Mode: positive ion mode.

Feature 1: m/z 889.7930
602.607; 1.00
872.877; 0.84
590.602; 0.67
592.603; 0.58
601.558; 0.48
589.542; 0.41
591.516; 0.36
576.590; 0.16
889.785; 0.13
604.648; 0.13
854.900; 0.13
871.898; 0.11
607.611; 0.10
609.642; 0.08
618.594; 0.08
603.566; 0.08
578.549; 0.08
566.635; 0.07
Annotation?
Best ion formula, uncertain: C55H105N2O6+. This ion alone may not settle the call. Retention 27.7 min.

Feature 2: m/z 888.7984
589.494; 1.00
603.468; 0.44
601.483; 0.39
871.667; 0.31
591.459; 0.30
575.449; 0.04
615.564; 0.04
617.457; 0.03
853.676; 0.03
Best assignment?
Best ion formula, uncertain: C56H106NO6+. Much of the strong signal is not assigned to this ion. Retention 27.8 min.

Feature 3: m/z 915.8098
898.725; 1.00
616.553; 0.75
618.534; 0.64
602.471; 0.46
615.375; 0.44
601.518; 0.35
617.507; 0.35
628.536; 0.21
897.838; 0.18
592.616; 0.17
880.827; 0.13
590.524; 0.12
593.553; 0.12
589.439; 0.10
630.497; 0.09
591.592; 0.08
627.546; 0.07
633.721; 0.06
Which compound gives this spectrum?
Best ion formula, uncertain: C57H107N2O6+. This ion alone may not settle the call. Retention 27.8 min.

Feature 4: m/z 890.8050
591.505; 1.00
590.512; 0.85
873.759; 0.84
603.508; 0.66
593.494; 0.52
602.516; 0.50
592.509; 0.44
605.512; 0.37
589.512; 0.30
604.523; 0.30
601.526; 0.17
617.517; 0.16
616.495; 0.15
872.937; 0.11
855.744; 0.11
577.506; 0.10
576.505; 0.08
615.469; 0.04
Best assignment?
Best ion formula, uncertain: C56H106NO6+. What was isolated is the M+2 isotope of that ion. Retention 27.9 min.

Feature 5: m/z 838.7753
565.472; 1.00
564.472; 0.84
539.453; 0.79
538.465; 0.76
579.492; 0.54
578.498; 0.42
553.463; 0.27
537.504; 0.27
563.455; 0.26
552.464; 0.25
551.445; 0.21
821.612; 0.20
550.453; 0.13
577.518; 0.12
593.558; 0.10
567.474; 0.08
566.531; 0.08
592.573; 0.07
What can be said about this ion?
Best ion formula, uncertain: C52H102NO6+. What was isolated is the M+2 isotope of that ion. Retention 27.9 min.

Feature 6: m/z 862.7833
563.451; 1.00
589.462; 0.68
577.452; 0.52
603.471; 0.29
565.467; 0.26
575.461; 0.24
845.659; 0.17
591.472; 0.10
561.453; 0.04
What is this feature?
Ion formula C54H104NO6+; adduct and structure open. A better scan would help confirm this. Much of the strong signal is not assigned to this ion. Retention 27.9 min.

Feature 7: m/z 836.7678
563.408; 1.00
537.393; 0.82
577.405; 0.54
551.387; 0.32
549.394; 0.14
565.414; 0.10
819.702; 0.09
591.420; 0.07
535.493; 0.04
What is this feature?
Ion formula C52H102NO6+; adduct and structure open. A better scan would help confirm this. Much of the strong signal is not assigned to this ion. Retention 27.9 min.

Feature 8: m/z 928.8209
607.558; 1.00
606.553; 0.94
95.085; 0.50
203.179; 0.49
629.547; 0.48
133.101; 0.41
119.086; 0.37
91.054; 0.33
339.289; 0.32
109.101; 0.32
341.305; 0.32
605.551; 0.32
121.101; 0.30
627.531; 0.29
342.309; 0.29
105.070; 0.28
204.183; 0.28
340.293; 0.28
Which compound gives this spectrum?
Ion formula C59H108NO6+; adduct and structure open. Class: Glycerolipids. What was isolated is the M+2 isotope of that ion. Retention 28.0 min.

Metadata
Species: Homo sapiens
Acquired on: LTQ Velos ETD
Study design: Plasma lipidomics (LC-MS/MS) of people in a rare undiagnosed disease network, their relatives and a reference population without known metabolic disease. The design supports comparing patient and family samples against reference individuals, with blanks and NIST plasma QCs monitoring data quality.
Material: blood plasma
Method: LC-MS/MS lipidomics positive mode
Clinical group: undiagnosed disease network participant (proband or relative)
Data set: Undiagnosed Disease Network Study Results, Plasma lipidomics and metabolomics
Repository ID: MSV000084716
